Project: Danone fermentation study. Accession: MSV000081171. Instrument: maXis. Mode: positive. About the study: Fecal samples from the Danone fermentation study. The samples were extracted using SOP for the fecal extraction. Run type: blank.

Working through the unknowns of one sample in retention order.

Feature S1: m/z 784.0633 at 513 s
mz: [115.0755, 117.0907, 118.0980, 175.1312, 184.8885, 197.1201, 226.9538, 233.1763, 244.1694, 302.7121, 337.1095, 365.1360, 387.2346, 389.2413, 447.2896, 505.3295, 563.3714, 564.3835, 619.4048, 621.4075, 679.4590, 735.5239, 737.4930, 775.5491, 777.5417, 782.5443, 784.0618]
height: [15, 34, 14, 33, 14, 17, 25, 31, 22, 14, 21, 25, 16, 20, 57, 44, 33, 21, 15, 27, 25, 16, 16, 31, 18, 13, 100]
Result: Low-mass fragments fit 118.0980 C4H12N3O+, 115.0755 C6H11O2+.

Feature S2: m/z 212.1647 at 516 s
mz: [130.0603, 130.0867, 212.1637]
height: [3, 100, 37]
annotation: [null, "C6H12NO2+ (loss of C6H10)", "C12H22NO2+ (precursor)"]
Result: C12H22NO2+; most likely C12H21NO2 as [M+H]+. No structure assigned. This scan alone may not settle the call. Estimated probability 0.79.

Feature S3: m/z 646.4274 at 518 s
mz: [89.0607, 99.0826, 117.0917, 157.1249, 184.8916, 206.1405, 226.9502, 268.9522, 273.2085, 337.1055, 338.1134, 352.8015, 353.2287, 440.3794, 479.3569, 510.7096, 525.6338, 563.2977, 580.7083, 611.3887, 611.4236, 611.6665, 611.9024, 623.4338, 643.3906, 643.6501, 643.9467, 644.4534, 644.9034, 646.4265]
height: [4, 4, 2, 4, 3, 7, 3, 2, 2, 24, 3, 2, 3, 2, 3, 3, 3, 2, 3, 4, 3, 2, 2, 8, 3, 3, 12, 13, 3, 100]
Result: Losses from the precursor: H2O + NH3 to 611.3887. Low-mass fragments fit 117.0917 C6H13O2+.

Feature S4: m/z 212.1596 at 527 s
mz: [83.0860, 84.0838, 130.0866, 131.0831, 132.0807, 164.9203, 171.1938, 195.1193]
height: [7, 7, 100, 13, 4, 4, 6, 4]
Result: No confident match or formula.

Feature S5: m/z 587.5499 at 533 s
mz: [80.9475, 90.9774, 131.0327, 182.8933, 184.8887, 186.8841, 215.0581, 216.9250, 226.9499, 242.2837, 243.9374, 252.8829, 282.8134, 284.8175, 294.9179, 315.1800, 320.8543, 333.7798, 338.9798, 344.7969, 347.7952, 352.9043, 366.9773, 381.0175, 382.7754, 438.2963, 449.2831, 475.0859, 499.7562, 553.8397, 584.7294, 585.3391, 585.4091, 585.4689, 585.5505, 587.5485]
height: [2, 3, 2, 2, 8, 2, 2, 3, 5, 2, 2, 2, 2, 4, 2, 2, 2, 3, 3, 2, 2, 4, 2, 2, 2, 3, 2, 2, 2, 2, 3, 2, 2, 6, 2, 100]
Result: The ion is C36H72N2NaO2+. This ion alone may not settle the call.

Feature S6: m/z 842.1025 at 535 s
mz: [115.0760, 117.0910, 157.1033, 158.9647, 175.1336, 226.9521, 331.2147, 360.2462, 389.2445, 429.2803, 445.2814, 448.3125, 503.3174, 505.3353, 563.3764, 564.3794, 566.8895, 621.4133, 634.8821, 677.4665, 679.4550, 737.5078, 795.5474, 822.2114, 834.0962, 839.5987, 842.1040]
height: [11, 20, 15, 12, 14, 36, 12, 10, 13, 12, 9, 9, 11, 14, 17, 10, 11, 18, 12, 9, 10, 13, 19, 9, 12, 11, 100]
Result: Low-mass fragments fit 117.0910 C6H13O2+, 115.0760 C6H11O2+.

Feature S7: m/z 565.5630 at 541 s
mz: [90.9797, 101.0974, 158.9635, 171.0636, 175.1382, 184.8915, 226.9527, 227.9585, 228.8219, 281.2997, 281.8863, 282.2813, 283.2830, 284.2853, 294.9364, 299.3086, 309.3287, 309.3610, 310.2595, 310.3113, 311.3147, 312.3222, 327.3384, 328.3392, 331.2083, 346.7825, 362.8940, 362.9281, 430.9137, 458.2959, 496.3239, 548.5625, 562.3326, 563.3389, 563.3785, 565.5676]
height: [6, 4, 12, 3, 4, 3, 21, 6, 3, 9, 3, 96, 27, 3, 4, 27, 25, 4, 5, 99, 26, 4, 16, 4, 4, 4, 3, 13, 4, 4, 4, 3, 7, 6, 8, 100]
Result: Best ion formula, uncertain: C36H73N2O2+. This scan alone may not settle the call.

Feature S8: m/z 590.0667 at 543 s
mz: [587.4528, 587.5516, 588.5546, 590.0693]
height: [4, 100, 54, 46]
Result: Likely inorganic or metal-containing ion. This scan alone may not settle the call. Estimated probability 0.78.
